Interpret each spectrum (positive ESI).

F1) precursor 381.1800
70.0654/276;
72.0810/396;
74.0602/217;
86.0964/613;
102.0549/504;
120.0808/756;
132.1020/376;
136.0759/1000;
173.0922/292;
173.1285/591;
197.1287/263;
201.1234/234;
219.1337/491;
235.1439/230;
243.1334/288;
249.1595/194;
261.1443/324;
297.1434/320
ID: Small ions: 120.0808 C8H10N+, 102.0549 C4H8NO2+, 86.0964 C5H12N+, 72.0810 C4H10N+, 70.0654 C4H8N+. No confident formula. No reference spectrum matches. Observed at 50 s.

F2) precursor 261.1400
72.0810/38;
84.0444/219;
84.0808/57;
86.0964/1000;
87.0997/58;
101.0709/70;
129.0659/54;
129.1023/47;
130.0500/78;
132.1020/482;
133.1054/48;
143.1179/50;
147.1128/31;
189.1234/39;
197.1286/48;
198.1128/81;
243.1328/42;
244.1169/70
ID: Small ions: 86.0964 C5H12N+, 84.0808 C5H10N+, 84.0444 C4H6NO+. No confident formula. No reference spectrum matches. Observed at 58 s.

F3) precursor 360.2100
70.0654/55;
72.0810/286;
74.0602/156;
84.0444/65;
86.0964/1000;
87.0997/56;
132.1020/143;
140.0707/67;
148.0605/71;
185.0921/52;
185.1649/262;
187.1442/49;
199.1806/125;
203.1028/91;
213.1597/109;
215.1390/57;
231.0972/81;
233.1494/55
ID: Assigned ions: 86.0964 C5H12N+, 72.0810 C4H10N+. Tentatively Leu-Val-Glu, CC(C)CC(N)C(=O)NC(C(=O)NC(CCC(=O)O)C(=O)O)C(C)C or a related isomer (C16H29N3O6, [M+H]+). Class: Polypeptides. (p = 0.50). Observed at 60 s.
Possible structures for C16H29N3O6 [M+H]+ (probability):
Leu-Val-Glu, CC(C)CC(N)C(=O)NC(C(=O)NC(CCC(=O)O)C(=O)O)C(C)C, p=0.08
Val-Leu-Glu, CC(C)CC(NC(=O)C(N)C(C)C)C(=O)NC(CCC(=O)O)C(=O)O, p=0.06
something else, p=0.86

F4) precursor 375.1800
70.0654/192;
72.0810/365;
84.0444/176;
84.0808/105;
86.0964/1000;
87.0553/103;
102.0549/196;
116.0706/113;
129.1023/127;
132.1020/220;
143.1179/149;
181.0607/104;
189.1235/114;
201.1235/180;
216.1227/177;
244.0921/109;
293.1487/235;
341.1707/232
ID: Small ions: 102.0549 C4H8NO2+, 86.0964 C5H12N+, 84.0444 C4H6NO+, 72.0810 C4H10N+, 70.0654 C4H8N+. No confident formula. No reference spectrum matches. Observed at 46 s.

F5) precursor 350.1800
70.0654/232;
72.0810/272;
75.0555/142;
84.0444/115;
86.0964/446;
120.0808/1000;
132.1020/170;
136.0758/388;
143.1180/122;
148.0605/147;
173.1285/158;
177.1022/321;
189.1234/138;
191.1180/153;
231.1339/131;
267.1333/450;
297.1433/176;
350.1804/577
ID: Small ions: 120.0808 C8H10N+, 86.0964 C5H12N+, 75.0555 C2H7N2O+, 72.0810 C4H10N+, 70.0654 C4H8N+. No confident formula. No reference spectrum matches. Observed at 51 s.

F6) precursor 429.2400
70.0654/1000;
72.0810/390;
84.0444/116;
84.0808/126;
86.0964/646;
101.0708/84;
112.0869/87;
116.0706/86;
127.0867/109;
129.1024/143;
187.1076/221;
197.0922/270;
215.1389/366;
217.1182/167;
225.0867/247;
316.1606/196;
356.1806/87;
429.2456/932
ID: Small ions: 86.0964 C5H12N+, 84.0808 C5H10N+, 84.0444 C4H6NO+, 72.0810 C4H10N+, 70.0654 C4H8N+. No confident formula. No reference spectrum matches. Observed at 62 s.

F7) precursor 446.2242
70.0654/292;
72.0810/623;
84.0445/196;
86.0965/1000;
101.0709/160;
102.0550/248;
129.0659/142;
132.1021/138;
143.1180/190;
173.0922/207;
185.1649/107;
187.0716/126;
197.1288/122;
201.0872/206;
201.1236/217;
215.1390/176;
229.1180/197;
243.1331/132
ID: Small ions: 102.0550 C4H8NO2+, 86.0965 C5H12N+, 84.0445 C4H6NO+, 72.0810 C4H10N+, 70.0654 C4H8N+. No confident formula. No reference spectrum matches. Observed at 50 s.

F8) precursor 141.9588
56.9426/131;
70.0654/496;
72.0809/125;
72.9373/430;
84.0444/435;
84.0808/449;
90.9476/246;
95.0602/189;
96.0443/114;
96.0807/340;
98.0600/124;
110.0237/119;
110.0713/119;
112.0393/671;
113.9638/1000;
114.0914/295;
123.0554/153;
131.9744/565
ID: Reads as iron adduct ion (FeC3H4NO2+). (p = 0.97). Observed at 17 s.

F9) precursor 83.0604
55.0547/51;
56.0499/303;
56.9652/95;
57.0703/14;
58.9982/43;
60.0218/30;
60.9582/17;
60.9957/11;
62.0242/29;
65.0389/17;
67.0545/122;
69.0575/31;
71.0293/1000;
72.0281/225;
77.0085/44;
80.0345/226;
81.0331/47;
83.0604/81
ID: Mass differences fit HCN to 56.0499. Ion formula probably C4H7N2+. A better scan would help confirm this. Much of the strong signal is not assigned to this ion. Observed at 57 s.

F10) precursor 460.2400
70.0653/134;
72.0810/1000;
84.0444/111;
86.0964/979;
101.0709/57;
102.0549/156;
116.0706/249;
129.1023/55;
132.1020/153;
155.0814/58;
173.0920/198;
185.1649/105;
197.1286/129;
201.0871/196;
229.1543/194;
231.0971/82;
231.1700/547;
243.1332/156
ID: C19H34N5O8+; most likely C19H33N5O8 as [M+H]+. No structure assigned. A better scan would help confirm this. (p = 0.81). Observed at 67 s.

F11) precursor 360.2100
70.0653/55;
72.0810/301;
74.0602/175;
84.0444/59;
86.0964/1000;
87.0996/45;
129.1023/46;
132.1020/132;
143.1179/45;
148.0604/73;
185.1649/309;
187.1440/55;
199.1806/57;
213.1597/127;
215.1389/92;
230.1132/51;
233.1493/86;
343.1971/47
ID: Fragments: 185.1649 C10H21N2O+, 86.0964 C5H12N+. Tentatively Leu-Val-Glu, CC(C)CC(N)C(=O)NC(C(=O)NC(CCC(=O)O)C(=O)O)C(C)C or a related isomer (C16H29N3O6, [M+H]+). Class: Polypeptides. (p = 0.50). Observed at 49 s.
Possible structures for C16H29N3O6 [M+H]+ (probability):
Leu-Val-Glu, CC(C)CC(N)C(=O)NC(C(=O)NC(CCC(=O)O)C(=O)O)C(C)C, p=0.08
Val-Leu-Glu, CC(C)CC(NC(=O)C(N)C(C)C)C(=O)NC(CCC(=O)O)C(=O)O, p=0.06
something else, p=0.86

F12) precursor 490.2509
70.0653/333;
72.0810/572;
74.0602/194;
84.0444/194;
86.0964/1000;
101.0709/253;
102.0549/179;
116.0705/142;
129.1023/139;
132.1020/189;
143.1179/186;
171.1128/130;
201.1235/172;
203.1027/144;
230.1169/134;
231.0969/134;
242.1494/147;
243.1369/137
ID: Small ions: 101.0709 C4H9N2O+, 86.0964 C5H12N+, 84.0444 C4H6NO+, 72.0810 C4H10N+, 70.0653 C4H8N+. No confident formula. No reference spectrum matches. Observed at 67 s.

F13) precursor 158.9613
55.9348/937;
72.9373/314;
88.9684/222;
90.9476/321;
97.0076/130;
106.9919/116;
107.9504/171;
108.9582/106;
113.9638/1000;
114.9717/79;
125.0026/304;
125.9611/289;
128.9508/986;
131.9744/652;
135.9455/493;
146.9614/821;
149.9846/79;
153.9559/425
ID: Reads as inorganic or metal-containing ion. (p = 0.80). Observed at 6 s.

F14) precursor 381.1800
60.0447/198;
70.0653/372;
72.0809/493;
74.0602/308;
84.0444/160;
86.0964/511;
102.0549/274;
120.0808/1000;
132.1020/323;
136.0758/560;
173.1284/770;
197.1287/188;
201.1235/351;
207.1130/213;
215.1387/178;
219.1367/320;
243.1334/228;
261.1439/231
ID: Small ions: 120.0808 C8H10N+, 86.0964 C5H12N+, 74.0602 C3H8NO+, 72.0809 C4H10N+, 70.0653 C4H8N+. Candidate ion formulas, none certain: C22H25N2O4+ (score 0.44, explains 96%). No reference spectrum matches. Observed at 66 s.

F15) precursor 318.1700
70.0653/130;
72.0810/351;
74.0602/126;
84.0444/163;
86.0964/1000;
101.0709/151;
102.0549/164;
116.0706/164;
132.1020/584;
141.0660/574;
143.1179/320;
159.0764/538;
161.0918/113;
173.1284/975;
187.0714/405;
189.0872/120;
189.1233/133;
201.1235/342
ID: Small ions: 116.0706 C5H10NO2+, 102.0549 C4H8NO2+, 86.0964 C5H12N+, 84.0444 C4H6NO+, 72.0810 C4H10N+. No confident formula. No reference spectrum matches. Observed at 59 s.

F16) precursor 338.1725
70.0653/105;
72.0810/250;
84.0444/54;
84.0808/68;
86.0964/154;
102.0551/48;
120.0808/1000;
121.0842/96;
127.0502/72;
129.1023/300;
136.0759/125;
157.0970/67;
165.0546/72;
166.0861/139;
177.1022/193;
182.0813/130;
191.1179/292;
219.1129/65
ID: Tentatively Thr-Ala-Phe, CC(NC(=O)C(N)C(C)O)C(=O)NC(Cc1ccccc1)C(=O)O or a related isomer (C16H23N3O5, [M+H]+). (p = 0.51). Observed at 52 s.

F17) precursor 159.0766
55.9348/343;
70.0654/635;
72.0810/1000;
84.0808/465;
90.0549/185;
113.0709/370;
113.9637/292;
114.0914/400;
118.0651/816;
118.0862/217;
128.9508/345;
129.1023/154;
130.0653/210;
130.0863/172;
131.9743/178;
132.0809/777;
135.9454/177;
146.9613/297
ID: Mass differences fit CH2O2 to 113.0709. C6H11N2O3+; most likely C6H10N2O3 as [M+H]+. No structure assigned. Much of the strong signal is not assigned to this ion. Observed at 57 s.

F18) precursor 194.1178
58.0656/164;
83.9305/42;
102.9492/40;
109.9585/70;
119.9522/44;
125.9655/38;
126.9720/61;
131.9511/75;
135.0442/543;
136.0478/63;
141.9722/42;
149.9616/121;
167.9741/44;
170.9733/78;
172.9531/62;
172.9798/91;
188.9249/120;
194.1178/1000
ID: Mass differences fit C3H9N to 135.0442. C11H16NO2+; most likely C11H15NO2 as [M+H]+. No structure assigned. Observed at 5 s.

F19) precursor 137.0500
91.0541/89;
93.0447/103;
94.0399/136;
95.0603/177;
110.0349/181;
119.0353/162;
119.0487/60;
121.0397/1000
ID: No confident formula. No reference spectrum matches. Observed at 24 s.

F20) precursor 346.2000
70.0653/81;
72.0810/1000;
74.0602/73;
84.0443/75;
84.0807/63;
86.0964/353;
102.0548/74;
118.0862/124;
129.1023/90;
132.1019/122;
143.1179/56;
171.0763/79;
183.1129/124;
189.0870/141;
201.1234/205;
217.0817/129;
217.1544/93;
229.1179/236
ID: C15H28N3O6+; most likely C15H27N3O6 as [M+H]+. No structure assigned. A better scan would help confirm this. (p = 0.79). Observed at 66 s.

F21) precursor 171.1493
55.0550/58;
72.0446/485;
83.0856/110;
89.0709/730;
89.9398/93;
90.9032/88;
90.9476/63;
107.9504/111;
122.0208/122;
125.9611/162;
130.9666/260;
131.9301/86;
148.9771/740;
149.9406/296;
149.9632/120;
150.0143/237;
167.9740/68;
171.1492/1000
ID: Ion formula probably C9H19N2O+. A better scan would help confirm this. Observed at 14 s.

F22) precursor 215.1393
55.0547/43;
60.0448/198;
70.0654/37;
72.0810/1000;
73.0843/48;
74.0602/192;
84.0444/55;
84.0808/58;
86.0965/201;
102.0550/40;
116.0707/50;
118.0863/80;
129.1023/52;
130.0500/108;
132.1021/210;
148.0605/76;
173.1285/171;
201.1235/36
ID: Mass differences fit C2H2O to 173.1285, C5H7NO3 to 86.0965. C10H19N2O3+; most likely C10H18N2O3 as [M+H]+. No structure assigned. Class: Carboxylic acids and derivatives. (p = 0.82). Observed at 50 s.

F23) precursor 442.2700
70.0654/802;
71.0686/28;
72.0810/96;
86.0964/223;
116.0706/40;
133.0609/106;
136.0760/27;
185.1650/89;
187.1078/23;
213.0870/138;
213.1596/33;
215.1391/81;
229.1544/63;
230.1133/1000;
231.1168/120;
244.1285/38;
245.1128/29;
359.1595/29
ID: Small ions: 86.0964 C5H12N+, 72.0810 C4H10N+, 70.0654 C4H8N+. Candidate ion formulas, none certain: C25H36N3O4+ (score 0.21, explains 92%). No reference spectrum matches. Observed at 60 s.

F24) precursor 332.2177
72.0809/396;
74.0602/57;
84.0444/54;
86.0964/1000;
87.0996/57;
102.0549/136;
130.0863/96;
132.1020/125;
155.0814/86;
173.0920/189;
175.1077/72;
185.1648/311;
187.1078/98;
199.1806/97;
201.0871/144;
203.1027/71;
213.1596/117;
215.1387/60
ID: C15H30N3O5+; most likely C15H29N3O5 as [M+H]+. No structure assigned. Class: Polypeptides. (p = 0.94). Observed at 56 s.
Possible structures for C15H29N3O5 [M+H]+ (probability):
Ile-Ile-Ser, CCC(C)C(N)C(=O)NC(C(=O)NC(CO)C(=O)O)C(C)CC, p=0.09
Ile-Leu-Ser, CCC(C)C(N)C(=O)NC(CC(C)C)C(=O)NC(CO)C(=O)O, p=0.08
Leu-Ile-Ser, CCC(C)C(NC(=O)C(N)CC(C)C)C(=O)NC(CO)C(=O)O, p=0.07
Leu-Leu-Ser, CC(C)CC(N)C(=O)NC(CC(C)C)C(=O)NC(CO)C(=O)O, p=0.05
something else, p=0.71

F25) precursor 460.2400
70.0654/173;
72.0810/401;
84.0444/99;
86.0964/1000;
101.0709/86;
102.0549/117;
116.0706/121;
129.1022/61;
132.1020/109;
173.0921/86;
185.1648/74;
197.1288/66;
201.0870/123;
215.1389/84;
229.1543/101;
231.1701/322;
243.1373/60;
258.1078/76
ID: C19H34N5O8+; most likely C19H33N5O8 as [M+H]+. No structure assigned. A better scan would help confirm this. (p = 0.78). Observed at 54 s.

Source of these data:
Organism or sample type: Mus musculus
Mass spectrometer: Q Exactive
Sample: material: feces; genotype: Ldlr knockout; time: age 14 weeks; medium: high-fat diet; health: healthy; treatment: air (control); method: RPLC positive mode Q Exactive
Study: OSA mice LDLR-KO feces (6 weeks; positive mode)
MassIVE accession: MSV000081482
